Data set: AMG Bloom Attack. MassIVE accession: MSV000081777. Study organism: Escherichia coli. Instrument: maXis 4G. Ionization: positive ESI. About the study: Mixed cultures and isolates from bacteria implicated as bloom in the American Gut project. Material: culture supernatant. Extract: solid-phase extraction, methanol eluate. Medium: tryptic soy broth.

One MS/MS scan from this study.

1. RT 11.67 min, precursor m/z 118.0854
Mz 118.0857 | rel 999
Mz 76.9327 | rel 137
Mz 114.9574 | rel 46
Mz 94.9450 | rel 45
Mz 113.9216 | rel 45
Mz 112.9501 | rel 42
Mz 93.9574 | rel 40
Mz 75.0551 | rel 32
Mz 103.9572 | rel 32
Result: Ion formula C5H12NO2+; adduct and structure open. A better scan would help confirm this.
